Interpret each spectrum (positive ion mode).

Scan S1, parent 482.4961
peak(81.070, 5) [C6H9+]
peak(95.087, 6) [C7H11+]
peak(97.101, 7) [C7H13+]
peak(109.101, 8) [C8H13+]
peak(123.118, 7) [C9H15+]
peak(183.176, 51)
peak(184.177, 8)
peak(211.208, 51) [C14H27O+]
peak(409.381, 18)
peak(447.447, 7)
peak(449.468, 11)
peak(465.465, 100) [C31H61O2+ (NH3 lost)]
peak(466.469, 28)
peak(467.471, 7)
-> Likely formula C31H60O2 ([M+NH4]+, ion C31H64NO2+). Likely class: Organooxygen compounds. It comes off at 1175 s.

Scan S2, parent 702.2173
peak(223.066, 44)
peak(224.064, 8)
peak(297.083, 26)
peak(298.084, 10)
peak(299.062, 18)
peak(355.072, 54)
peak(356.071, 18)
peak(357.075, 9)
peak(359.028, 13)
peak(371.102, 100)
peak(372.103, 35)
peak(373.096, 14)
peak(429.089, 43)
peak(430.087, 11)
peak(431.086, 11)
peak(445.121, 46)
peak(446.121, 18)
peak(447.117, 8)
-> Reads as siloxane background ion. It comes off at 947 s.

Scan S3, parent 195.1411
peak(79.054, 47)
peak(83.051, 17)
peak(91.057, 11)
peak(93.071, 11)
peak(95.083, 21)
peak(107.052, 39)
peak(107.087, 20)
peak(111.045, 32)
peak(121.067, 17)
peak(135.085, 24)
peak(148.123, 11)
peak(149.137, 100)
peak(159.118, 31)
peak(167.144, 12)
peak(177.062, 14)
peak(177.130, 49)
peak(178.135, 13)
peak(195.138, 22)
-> Precursor loses H2O to 177.130, CH2O2 to 149.137. Fragments with one fitting formula: 107.087 C8H11+, 93.071 C7H9+. It comes off at 1129 s.

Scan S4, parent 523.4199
peak(95.086, 20) [C7H11+]
peak(147.120, 39)
peak(149.134, 45)
peak(159.119, 25)
peak(161.135, 25)
peak(173.135, 22)
peak(175.150, 41)
peak(189.129, 26) [C13H17O+]
peak(191.145, 30)
peak(205.199, 21)
peak(207.212, 32) [C15H27+]
peak(383.368, 28) [C28H47+]
peak(391.336, 19) [C29H43+]
peak(393.353, 55) [C29H45+]
peak(409.349, 71) [C29H45O+]
peak(411.364, 100) [C29H47O+]
peak(412.367, 35)
peak(523.413, 22)
-> Best ion formula, uncertain: C34H55N2O2+. This ion alone may not settle the call. It comes off at 1081 s.

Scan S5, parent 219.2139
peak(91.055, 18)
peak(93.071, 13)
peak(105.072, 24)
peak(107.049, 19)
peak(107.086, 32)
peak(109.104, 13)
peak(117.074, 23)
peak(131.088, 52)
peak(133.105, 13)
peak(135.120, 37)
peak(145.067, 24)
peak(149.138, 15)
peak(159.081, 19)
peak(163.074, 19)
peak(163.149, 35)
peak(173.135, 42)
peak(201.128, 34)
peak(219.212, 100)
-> Fragments with one fitting formula: 163.149 C12H19+, 93.071 C7H9+. It comes off at 1171 s.

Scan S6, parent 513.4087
peak(105.068, 5) [C8H9+]
peak(109.100, 6) [C8H13+]
peak(119.086, 6) [C9H11+]
peak(121.100, 10) [C9H13+]
peak(123.116, 5) [C9H15+]
peak(151.102, 6)
peak(155.109, 6)
peak(165.135, 6)
peak(177.166, 5)
peak(253.203, 9)
peak(301.167, 6)
peak(422.316, 85)
peak(423.331, 14) [C28H43N2O+ (C4H10O2 lost)]
peak(454.343, 100)
peak(455.347, 40)
peak(465.370, 7)
peak(483.855, 6)
peak(511.391, 13)
-> Best ion formula, uncertain: C32H53N2O3+. This ion alone may not settle the call. It comes off at 976 s.

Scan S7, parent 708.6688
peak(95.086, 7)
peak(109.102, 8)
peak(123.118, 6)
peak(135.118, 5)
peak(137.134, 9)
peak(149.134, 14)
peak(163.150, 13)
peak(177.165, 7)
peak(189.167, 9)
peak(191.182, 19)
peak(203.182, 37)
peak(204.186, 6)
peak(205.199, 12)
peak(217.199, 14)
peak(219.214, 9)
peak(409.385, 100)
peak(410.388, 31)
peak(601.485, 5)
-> Fragments with one fitting formula: 135.118 C10H15+, 123.118 C9H15+, 109.102 C8H13+, 95.086 C7H11+. It comes off at 1088 s.

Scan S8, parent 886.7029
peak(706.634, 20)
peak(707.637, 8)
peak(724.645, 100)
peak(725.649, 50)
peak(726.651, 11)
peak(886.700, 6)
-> Precursor loses C6H10O5 to 724.645, C6H12O6 to 706.634. It comes off at 1053 s.

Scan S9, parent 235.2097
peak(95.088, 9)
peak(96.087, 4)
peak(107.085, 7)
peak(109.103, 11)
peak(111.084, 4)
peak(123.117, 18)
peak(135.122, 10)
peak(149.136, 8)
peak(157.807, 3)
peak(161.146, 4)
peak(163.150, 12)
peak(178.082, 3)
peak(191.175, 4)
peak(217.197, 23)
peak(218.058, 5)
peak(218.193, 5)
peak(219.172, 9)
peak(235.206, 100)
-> Precursor loses H2O to 217.197. It comes off at 1023 s.

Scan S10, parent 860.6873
peak(662.607, 18) [C42H80NO4+]
peak(663.612, 8)
peak(680.618, 100) [C42H82NO5+]
peak(681.621, 45)
peak(682.622, 8)
peak(842.667, 11) [C48H92NO10+ (H2O lost)]
peak(843.673, 6)
-> Tentatively the lipid HexCer 42:1;O5 (C48H93NO11, [M+H]+). It comes off at 1024 s.

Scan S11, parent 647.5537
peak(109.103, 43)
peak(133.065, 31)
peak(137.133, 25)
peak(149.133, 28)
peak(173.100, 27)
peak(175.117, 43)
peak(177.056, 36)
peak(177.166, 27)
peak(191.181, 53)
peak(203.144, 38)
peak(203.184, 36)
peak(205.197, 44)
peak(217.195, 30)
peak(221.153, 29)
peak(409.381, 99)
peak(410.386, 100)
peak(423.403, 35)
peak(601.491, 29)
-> Fragments with one fitting formula: 149.133 C11H17+, 137.133 C10H17+, 109.103 C8H13+. It comes off at 1115 s.

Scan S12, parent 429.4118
peak(95.085, 28) [C7H11+]
peak(97.102, 16) [C7H13+]
peak(109.103, 25)
peak(123.117, 20) [C9H15+]
peak(135.118, 16) [C10H15+]
peak(137.135, 23)
peak(151.149, 13) [C11H19+]
peak(189.165, 26) [C14H21+]
peak(191.182, 77)
peak(203.181, 17) [C15H23+]
peak(207.177, 13)
peak(207.211, 16) [C15H27+]
peak(217.197, 15)
peak(221.231, 18)
peak(409.384, 13)
peak(411.396, 34) [C30H51+ (H2O lost)]
peak(412.401, 17)
peak(429.411, 100) [C30H53O+ precursor]
-> Likely formula C30H52O ([M+H]+, ion C30H53O+). It comes off at 1137 s.

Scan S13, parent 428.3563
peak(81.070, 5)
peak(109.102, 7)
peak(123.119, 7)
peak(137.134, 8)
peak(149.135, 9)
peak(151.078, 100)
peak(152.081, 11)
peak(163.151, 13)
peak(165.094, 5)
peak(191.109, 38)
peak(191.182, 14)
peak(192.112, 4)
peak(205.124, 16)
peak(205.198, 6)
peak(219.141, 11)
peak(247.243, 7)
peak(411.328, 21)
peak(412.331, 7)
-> Best ion formula, uncertain: C28H46NO2+. This ion alone may not settle the call. Much of the strong signal is not assigned to this ion. It comes off at 902 s.

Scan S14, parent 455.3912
peak(121.105, 7)
peak(123.116, 6) [C9H15+]
peak(129.091, 7) [C7H13O2+]
peak(157.125, 14)
peak(167.110, 6)
peak(189.167, 10)
peak(191.181, 93) [C14H23+]
peak(192.181, 11)
peak(195.140, 16)
peak(203.183, 15)
peak(209.155, 14) [C13H21O2+]
peak(217.196, 13) [C16H25+]
peak(233.193, 6)
peak(237.186, 9) [C15H25O2+]
peak(251.203, 12)
peak(265.219, 40)
peak(266.220, 7)
peak(455.387, 100) [C31H51O2+ precursor]
-> Likely formula C31H50O2 ([M+H]+, ion C31H51O2+). A better scan would help confirm this. It comes off at 957 s.

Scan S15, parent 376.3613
peak(81.069, 38) [C6H9+]
peak(95.085, 72) [C7H11+]
peak(109.102, 78) [C8H13+]
peak(121.101, 62) [C9H13+]
peak(123.118, 82) [C9H15+]
peak(133.102, 35) [C10H13+]
peak(135.118, 87) [C10H15+]
peak(137.132, 37) [C10H17+]
peak(147.120, 76)
peak(149.133, 100) [C11H17+]
peak(161.135, 70)
peak(163.150, 48)
peak(177.166, 55)
peak(189.168, 68)
peak(191.180, 34) [C14H23+]
peak(217.196, 96) [C16H25+]
peak(271.248, 49)
peak(341.321, 36) [C25H41+ (H2O + NH3 lost)]
-> Likely formula C25H42O ([M+NH4]+, ion C25H46NO+). It comes off at 864 s.

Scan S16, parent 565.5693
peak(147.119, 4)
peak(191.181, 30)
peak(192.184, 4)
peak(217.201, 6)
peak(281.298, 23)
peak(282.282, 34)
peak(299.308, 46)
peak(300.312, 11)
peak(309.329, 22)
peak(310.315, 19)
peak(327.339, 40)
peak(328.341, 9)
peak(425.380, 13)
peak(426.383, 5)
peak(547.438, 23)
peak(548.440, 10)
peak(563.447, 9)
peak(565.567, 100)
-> Ion formula C36H73N2O2+; adduct and structure open. A better scan would help confirm this. It comes off at 1102 s.

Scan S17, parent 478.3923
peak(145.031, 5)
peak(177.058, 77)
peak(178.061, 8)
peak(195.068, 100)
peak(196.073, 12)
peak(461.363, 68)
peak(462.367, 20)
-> Likely formula C29H48O4 ([M+NH4]+, ion C29H52NO4+). It comes off at 1055 s.

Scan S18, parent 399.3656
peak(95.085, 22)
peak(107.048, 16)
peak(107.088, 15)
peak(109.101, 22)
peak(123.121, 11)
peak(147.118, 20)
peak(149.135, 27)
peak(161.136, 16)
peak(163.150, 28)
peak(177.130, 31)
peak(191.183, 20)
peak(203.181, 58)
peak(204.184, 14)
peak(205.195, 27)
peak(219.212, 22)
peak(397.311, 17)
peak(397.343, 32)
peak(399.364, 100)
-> Likely formula C28H46O ([M+H]+, ion C28H47O+). It comes off at 990 s.

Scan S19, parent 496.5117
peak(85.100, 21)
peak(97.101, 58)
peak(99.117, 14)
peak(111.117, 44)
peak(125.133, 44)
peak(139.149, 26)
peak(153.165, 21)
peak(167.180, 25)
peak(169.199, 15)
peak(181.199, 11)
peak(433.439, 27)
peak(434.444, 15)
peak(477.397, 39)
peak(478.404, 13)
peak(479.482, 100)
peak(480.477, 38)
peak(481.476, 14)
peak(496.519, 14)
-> Formula candidates: C32H66NO2+ 0.63. Under C32H66NO2+: fragment formulas: 480.477 C31H62NO2+, 479.482 C32H63O2+, 433.439 C30H57O+, 167.180 C12H23+, 153.165 C11H21+, 139.149 C10H19+, 125.133 C9H17+, 111.117 C8H15+, 99.117 C7H15+, 97.101 C7H13+, 85.100 C6H13+. Precursor loses NH3 to 479.482. It comes off at 1177 s.

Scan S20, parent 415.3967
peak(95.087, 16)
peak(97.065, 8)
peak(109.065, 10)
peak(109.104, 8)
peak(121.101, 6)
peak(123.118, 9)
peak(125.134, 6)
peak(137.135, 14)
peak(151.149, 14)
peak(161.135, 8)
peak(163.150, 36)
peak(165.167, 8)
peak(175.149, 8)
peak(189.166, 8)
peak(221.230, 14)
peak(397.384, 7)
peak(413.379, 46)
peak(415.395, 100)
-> Likely formula C29H50O ([M+H]+, ion C29H51O+). It comes off at 1103 s.

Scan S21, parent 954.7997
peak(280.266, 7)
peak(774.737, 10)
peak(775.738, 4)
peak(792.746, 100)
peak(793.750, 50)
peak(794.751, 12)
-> Precursor loses C6H10O5 to 792.746, C6H12O6 to 774.737. It comes off at 1052 s.

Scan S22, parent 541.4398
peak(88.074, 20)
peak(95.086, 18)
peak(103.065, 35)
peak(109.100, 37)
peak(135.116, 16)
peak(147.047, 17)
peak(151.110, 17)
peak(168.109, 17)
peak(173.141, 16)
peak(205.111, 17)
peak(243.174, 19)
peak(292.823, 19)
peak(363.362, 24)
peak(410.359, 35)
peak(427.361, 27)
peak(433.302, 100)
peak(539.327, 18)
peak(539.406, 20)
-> Fragments with one fitting formula: 95.086 C7H11+, 88.074 C4H10NO+. It comes off at 1001 s.

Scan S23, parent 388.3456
peak(83.086, 34) [C6H11+]
peak(85.100, 11) [C6H13+]
peak(97.102, 51) [C7H13+]
peak(111.118, 47) [C8H15+]
peak(125.134, 21) [C9H17+]
peak(139.150, 11)
peak(153.165, 7) [C11H21+]
peak(167.182, 8)
peak(181.200, 5)
peak(251.285, 4)
peak(311.295, 15) [C20H39O2+ (C2H7NO2 lost)]
peak(329.308, 10) [C20H41O3+ (C2H5NO lost)]
peak(371.317, 100) [C22H43O4+ (NH3 lost)]
peak(372.319, 30)
-> Likely formula C22H42O4 ([M+NH4]+, ion C22H46NO4+). A better scan would help confirm this. It comes off at 871 s.

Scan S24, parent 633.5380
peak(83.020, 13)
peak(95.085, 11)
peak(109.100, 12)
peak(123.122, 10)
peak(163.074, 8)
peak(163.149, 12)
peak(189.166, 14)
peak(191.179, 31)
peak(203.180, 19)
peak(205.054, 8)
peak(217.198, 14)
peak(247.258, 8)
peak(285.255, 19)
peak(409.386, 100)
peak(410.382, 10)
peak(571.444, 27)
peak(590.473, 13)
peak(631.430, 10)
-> Fragments with one fitting formula: 163.149 C12H19+. It comes off at 892 s.

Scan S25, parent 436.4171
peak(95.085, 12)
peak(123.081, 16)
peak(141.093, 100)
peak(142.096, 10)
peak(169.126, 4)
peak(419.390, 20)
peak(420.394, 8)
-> Ion formula C28H54NO2+; adduct and structure open. Much of the strong signal is not assigned to this ion. It comes off at 1182 s.

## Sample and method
Instrument: Maxis II q-TOF
Preparation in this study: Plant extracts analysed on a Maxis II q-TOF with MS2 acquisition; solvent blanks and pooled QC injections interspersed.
Run type: pooled QC
Data set: Various plant parts
Keywords: Euphorbia, LC-MS
Accession: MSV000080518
